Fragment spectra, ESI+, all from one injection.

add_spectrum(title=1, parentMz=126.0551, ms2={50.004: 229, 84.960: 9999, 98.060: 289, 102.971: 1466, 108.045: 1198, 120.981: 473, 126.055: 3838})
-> The ion is C6H8NO2+. Some main peaks are unassigned, so the spectrum may be mixed. The spectrum may be mixed. Observed at 687 s. Energy setting: 30.

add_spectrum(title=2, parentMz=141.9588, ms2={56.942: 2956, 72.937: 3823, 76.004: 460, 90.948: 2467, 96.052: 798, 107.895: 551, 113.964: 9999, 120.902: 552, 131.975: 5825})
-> Reads as inorganic or metal-containing ion. Estimated probability 0.80. Observed at 689 s. Energy setting: 30.

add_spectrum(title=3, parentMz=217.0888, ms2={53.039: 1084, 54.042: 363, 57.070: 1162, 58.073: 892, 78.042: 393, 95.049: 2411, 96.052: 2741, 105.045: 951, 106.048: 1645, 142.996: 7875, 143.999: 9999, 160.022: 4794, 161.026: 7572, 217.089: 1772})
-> Reads as magnesium adduct ion (MgC4H16N3O4Na+). Estimated probability 0.55. Observed at 689 s. Energy setting: 30.

add_spectrum(title=4, parentMz=72.0809, ms2={53.039: 96, 55.055: (3330, "C4H7+ (loss of NH3)"), 56.050: 106, 57.058: 1218, 72.081: (9999, "C4H10N+ precursor")})
-> The ion is C4H10N+. Possibly formed in the source. Estimated probability 1.00. Observed at 690 s. Energy setting: 30.

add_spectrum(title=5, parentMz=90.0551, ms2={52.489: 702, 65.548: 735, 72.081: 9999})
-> The ion is C3H8NO2+. This scan alone may not settle the call. Some main peaks are unassigned, so the spectrum may be mixed. Observed at 692 s. Energy setting: 30.

add_spectrum(title=6, parentMz=72.0809, ms2={53.039: 82, 55.055: (3391, "C4H7+ (loss of NH3)"), 56.050: 85, 57.058: 1064, 72.081: (9999, "C4H10N+ precursor")})
-> The ion is C4H10N+. Possibly formed in the source. Estimated probability 1.00. Observed at 694 s. Energy setting: 30.

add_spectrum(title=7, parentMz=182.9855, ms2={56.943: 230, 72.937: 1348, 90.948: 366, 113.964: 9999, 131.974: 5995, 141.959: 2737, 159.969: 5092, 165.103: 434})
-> Reads as inorganic or metal-containing ion. Estimated probability 0.80. Observed at 696 s. Energy setting: 30.

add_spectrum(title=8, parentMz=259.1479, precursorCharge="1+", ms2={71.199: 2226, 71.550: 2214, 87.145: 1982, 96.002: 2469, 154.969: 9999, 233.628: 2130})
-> Reads as inorganic or metal-containing ion. This scan alone may not settle the call. Estimated probability 0.78. Observed at 697 s. Energy setting: 30.

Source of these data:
Organism: Arabidopsis thaliana
MS platform: Thermo Q Exactive HF hybrid Orbitrap
Run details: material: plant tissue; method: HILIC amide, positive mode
Project: Arabidopsis Nit1 knockout metabolomics
Repository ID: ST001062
